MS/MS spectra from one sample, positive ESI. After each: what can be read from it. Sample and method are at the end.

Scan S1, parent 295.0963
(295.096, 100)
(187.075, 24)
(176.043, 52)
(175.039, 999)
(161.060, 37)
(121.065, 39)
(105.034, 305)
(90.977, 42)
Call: Ion C18H15O4+, likely [M+H]+ of C18H14O4; structure open. Confidence 0.97. RT 853 s.
Structure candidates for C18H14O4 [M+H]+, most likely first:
  COc1c(C(=O)CC(=O)c2ccccc2)ccc2occc12: 30%
  1-(6-methoxybenzofuran-5-yl)-3-phenylpropane-1,3-dione, COc1cc2occc2cc1C(=O)CC(=O)c1ccccc1: 4%
  none of these: 66%
Peaks:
  105.034 = C7H5O+
  175.039 = C10H7O3+
  295.096 = C18H15O4+ (precursor)

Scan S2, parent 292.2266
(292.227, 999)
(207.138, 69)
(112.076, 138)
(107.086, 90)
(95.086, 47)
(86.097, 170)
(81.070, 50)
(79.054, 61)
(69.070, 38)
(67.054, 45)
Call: Ion formula probably C18H30NO2+. Confidence 0.54. RT 854 s.
Peaks:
  67.054 = C5H7+
  69.070 = C5H9+
  79.054 = C6H7+
  81.070 = C6H9+
  86.097 = C5H12N+
  95.086 = C7H11+
  107.086 = C8H11+
  112.076 = C6H10NO+
  207.138 = C13H19O2+ loss of C5H11N
  292.227 = C18H30NO2+ (precursor)

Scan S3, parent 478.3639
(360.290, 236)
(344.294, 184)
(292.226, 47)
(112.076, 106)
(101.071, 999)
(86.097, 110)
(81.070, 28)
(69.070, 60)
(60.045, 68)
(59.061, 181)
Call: By mass alone: 112.076 C6H10NO+, 101.071 C4H9N2O+, 86.097 C5H12N+, 69.070 C5H9+, 60.045 C2H6NO+, 59.061 C2H7N2+. Tentative formulas, best first: C27H48N3O4+ (95% of fragment height). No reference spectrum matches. RT 855 s.

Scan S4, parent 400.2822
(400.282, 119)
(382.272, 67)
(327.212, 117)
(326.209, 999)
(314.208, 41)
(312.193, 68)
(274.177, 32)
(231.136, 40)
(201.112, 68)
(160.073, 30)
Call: Tentatively the lipid FA 18:3;O2 amide of piperidine (C23H39NO3, [M+Na]+). This ion alone may not settle the call. Confidence 0.54. RT 855 s.
Peaks:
  231.136 = C13H20NaO2+
  312.193 = C18H27NNaO2+ loss of C5H12O
  314.208 = C18H29NNaO2+ loss of C5H10O
  326.209 = C19H29NNaO2+ loss of C4H10O
  382.272 = C23H37NNaO2+ loss of H2O
  400.282 = C23H39NNaO3+ (precursor)

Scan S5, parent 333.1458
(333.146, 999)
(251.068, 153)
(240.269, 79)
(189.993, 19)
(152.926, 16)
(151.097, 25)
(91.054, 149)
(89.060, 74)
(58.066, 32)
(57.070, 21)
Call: [M+Na]+ of C20H22O3; best candidate, uncertain: C=CC1(C)CC(C=C(C)C)Oc2c1c(=O)oc1cccc(C)c21. A better scan would help confirm this. Confidence 0.67. RT 857 s.
Structure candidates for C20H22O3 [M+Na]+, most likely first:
  C=CC1(C)CC(C=C(C)C)Oc2c1c(=O)oc1cccc(C)c21: 67%
  C=CC1(CCC=C(C)C)COc2c1c(=O)oc1cccc(C)c21: 5%
  none of these: 28%
Peaks:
  57.070 = C4H9+
  91.054 = C7H7+
  251.068 = C14H12NaO3+ loss of C6H10
  333.146 = C20H22NaO3+ (precursor)

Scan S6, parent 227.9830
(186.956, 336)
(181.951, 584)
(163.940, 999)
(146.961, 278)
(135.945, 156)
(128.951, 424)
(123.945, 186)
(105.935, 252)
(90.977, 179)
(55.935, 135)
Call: Likely inorganic or metal-containing ion. Confidence 0.80. RT 857 s.

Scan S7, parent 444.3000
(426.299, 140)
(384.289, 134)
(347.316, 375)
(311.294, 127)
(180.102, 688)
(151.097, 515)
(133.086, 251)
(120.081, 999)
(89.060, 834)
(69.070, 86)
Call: Ion formula probably C20H46NO7S+. A better scan would help confirm this. Confidence 0.85. RT 857 s.
Peaks:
  69.070 = C5H9+
  89.060 = C4H9O2+
  133.086 = C6H13O3+
  151.097 = C6H15O4+
  180.102 = C10H14NO2+
  347.316 = C20H43O4+ loss of H3NO3S

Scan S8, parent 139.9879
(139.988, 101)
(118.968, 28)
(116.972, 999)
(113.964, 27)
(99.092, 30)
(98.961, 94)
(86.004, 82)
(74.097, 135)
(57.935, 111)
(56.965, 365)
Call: Likely inorganic or metal-containing ion. Confidence 0.80. RT 858 s.

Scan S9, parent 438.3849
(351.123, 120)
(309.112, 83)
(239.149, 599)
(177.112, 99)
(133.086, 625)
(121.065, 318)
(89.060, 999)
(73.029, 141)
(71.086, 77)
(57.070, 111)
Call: By mass alone: 133.086 C6H13O3+, 121.065 C8H9O+, 89.060 C4H9O2+, 73.029 C3H5O2+, 71.086 C5H11+, 57.070 C4H9+. Commonly read as 133.086 (polyethylene glycol unit), 89.060 (polyethylene glycol unit), though other structures fit. No confident formula. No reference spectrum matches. RT 859 s.

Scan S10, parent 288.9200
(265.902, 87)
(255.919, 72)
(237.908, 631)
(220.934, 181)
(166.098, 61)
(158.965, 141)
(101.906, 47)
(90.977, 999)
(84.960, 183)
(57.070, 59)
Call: Likely inorganic or metal-containing ion. Confidence 0.80. RT 859 s.

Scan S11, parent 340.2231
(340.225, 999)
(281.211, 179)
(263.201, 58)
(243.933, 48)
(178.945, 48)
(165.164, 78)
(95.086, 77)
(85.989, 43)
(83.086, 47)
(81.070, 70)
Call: Ion formula probably C17H30N3O4+. RT 859 s.

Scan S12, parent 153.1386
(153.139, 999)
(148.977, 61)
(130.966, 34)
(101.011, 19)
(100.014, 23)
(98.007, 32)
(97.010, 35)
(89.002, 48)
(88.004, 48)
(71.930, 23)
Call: Ion formula probably C9H17N2+. This ion alone may not settle the call. RT 861 s.

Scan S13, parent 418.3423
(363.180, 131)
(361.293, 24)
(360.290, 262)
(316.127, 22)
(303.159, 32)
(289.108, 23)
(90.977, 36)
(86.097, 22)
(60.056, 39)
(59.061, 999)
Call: By mass alone: 59.061 C2H7N2+. Tentative formulas, best first: C25H44N3O2+ (50% of fragment height). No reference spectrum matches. RT 862 s.

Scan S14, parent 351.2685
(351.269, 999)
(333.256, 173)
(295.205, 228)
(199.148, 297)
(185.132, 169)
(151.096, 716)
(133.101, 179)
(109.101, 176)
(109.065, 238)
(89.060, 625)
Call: Ion formula probably C25H35O+. Confidence 0.54. RT 863 s.
Peaks:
  109.065 = C7H9O+
  109.101 = C8H13+
  133.101 = C10H13+
  185.132 = C14H17+
  199.148 = C15H19+
  295.205 = C21H27O+ loss of C4H8
  333.256 = C25H33+ loss of H2O
  351.269 = C25H35O+ (precursor)

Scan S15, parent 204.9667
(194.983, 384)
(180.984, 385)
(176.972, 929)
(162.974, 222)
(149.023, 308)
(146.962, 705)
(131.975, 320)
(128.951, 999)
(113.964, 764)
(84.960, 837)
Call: Likely inorganic or metal-containing ion. Confidence 0.80. RT 863 s.

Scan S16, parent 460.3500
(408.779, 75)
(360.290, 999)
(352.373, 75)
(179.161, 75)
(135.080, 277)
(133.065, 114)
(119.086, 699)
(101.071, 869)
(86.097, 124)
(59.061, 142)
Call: By mass alone: 119.086 C9H11+, 101.071 C4H9N2O+, 86.097 C5H12N+, 59.061 C2H7N2+. No confident formula. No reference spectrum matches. RT 864 s.

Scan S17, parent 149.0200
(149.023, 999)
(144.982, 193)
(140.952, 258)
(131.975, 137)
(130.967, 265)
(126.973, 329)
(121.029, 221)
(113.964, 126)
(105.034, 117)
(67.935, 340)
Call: Likely inorganic or metal-containing ion. Confidence 0.80. RT 864 s.

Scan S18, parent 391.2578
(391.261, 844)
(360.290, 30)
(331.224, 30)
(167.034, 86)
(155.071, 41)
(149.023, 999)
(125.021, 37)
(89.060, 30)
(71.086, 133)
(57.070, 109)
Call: By mass alone: 71.086 C5H11+, 57.070 C4H9+. Tentative formulas, best first: C22H35N2O4+ (82% of fragment height). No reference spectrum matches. RT 865 s.

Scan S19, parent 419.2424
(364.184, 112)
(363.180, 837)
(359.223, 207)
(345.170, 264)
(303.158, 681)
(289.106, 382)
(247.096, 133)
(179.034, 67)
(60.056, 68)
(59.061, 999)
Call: Ion C24H35O6+, likely [M+H]+ of C24H34O6; structure open. Confidence 0.98. RT 866 s.
Peaks:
  179.034 = C9H7O4+
  247.096 = C14H15O4+
  289.106 = C16H17O5+
  303.158 = C18H23O4+
  345.170 = C20H25O5+ loss of C4H10O
  359.223 = C22H31O4+ loss of C2H4O2
  363.180 = C20H27O6+ loss of C4H8

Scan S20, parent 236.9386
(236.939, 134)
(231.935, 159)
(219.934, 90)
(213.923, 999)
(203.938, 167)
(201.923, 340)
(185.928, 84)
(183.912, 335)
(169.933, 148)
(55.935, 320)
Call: Likely inorganic or metal-containing ion. Confidence 0.80. RT 867 s.

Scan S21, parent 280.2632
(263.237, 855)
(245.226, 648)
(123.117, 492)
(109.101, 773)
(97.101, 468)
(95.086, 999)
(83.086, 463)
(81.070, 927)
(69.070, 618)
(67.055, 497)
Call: Tentatively the lipid FA 18:2 amide (C18H33NO, [M+H]+). Confidence 0.66. RT 868 s.
Peaks:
  67.055 = C5H7+
  69.070 = C5H9+
  81.070 = C6H9+
  83.086 = C6H11+
  95.086 = C7H11+
  97.101 = C7H13+
  109.101 = C8H13+
  123.117 = C9H15+
  245.226 = C18H29+ loss of H2O + NH3
  263.237 = C18H31O+ loss of NH3

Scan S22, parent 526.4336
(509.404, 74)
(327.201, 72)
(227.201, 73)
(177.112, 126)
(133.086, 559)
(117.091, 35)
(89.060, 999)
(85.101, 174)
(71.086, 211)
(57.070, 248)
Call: [M+NH4]+ of C27H56O8; a weak lead is CCCCCCCCCCCCCOCCOCCOCCOCCOCCOCCOCCO or something close to it. Confidence 0.69. RT 870 s.
Structure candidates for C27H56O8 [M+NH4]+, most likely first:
  CCCCCCCCCCCCCOCCOCCOCCOCCOCCOCCOCCO: 69%
  CC(C)CCCCCCCCCCOCCOCCOCCOCCOCCOCCOCCO: 4%
  none of these: 27%
Peaks:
  57.070 = C4H9+
  71.086 = C5H11+
  85.101 = C6H13+
  227.201 = C14H27O2+
  327.201 = C14H31O8+
  509.404 = C27H57O8+ loss of NH3

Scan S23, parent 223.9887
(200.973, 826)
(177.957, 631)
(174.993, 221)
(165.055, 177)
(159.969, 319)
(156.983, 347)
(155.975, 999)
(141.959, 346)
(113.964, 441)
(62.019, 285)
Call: Likely inorganic or metal-containing ion. Confidence 0.80. RT 870 s.

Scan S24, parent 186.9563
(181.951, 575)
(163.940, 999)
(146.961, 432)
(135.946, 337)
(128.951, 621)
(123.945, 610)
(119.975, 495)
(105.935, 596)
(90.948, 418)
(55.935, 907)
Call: Likely inorganic or metal-containing ion. Confidence 0.80. RT 871 s.

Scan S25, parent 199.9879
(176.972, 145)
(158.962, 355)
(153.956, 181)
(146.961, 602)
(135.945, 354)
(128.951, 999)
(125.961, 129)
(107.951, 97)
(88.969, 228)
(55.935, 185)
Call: Likely inorganic or metal-containing ion. Confidence 0.80. RT 871 s.

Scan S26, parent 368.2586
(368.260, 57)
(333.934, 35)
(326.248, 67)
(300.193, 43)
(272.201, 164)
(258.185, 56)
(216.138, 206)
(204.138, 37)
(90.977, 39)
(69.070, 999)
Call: Ion formula probably C24H34NO2+. Confidence 0.62. RT 871 s.
Peaks:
  69.070 = C5H9+
  216.138 = C14H18NO+
  258.185 = C17H24NO+
  272.201 = C18H26NO+ loss of C6H8O
  326.248 = C22H32NO+ loss of C2H2O
  368.260 = C24H34NO2+ (precursor)

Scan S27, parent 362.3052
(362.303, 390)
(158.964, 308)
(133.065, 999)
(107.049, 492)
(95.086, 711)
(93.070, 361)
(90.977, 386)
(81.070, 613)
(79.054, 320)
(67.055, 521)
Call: Tentative formulas, best first: C23H40NO2+ (90% of fragment height). Top candidate: [M+H]+ of C23H39NO2. Under C23H40NO2+: main product ions: 133.065 C9H9O+, 107.049 C7H7O+, 95.086 C7H11+, 93.070 C7H9+, 81.070 C6H9+, 79.054 C6H7+, 67.055 C5H7+. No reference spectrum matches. RT 873 s.

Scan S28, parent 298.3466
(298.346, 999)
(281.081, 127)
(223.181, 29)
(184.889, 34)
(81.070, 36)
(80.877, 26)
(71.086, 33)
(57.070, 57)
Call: Ion formula probably C20H44N+. RT 873 s.

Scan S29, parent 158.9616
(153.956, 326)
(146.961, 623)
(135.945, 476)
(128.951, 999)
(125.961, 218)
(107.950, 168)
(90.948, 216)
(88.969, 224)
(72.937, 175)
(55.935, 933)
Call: Likely inorganic or metal-containing ion. Confidence 0.80. RT 873 s.

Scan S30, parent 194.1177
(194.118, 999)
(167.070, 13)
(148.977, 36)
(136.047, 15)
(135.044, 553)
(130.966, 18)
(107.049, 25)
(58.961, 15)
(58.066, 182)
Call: [M]+ of C11H16NO2; best candidate, uncertain: (4-carboxyphenyl)methyl-trimethylazanium, C[N+](C)(C)Cc1ccc(C(=O)O)cc1. Confidence 0.57. RT 873 s.
Structure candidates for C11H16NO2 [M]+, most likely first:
  (4-carboxyphenyl)methyl-trimethylazanium, C[N+](C)(C)Cc1ccc(C(=O)O)cc1: 57%
  (3-carboxyphenyl)methyl-trimethylazanium, C[N+](C)(C)Cc1cccc(C(=O)O)c1: 6%
  none of these: 37%
Peaks:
  58.066 = C3H8N+
  107.049 = C7H7O+ loss of C4H9NO
  135.044 = C8H7O2+ loss of C3H9N
  194.118 = C11H16NO2+ (precursor)

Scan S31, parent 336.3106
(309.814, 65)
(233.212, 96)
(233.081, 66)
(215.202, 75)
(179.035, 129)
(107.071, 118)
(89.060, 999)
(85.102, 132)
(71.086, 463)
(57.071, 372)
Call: [M+NH4]+ of C18H38O4; probably Triethylene Glycol Monododecyl Ether, CCCCCCCCCCCCOCCOCCOCCO or a near isomer. Confidence 0.74. RT 874 s.
Structure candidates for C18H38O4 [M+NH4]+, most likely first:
  Triethylene Glycol Monododecyl Ether, CCCCCCCCCCCCOCCOCCOCCO: 74%
  2-[2-[2-(10-methylundecoxy)ethoxy]ethoxy]ethanol, CC(C)CCCCCCCCCOCCOCCOCCO: 3%
  none of these: 23%
Peaks:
  57.071 = C4H9+
  71.086 = C5H11+
  85.102 = C6H13+
  107.071 = C4H11O3+
  233.212 = C13H29O3+

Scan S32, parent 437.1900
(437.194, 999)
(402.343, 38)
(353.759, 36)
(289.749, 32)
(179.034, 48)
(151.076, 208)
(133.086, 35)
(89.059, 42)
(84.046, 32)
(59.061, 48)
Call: By mass alone: 151.076 C9H11O2+, 133.086 C6H13O3+, 89.059 C4H9O2+, 59.061 C2H7N2+. Commonly read as 133.086 (polyethylene glycol unit), 89.059 (polyethylene glycol unit), though other structures fit. Tentative formulas, best first: C19H30N2NaO8+ (61% of fragment height). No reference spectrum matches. RT 874 s.

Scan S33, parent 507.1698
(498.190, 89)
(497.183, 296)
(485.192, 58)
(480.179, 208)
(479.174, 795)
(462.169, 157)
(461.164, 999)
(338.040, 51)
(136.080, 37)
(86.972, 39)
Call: Neutral losses: CO to 479.174, CH2O2 to 461.164. No confident formula. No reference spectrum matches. RT 875 s.

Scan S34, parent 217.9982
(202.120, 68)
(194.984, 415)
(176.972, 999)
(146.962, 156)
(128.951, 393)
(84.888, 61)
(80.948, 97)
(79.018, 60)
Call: Likely inorganic or metal-containing ion. Confidence 0.80. RT 877 s.

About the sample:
Acquired on: Q-Exactive plus
Sample metadata: run type: standard; method: MS1 resolution 17K, TOP8; dose: concentration level 1; material: NIH standard mixture
Dataset: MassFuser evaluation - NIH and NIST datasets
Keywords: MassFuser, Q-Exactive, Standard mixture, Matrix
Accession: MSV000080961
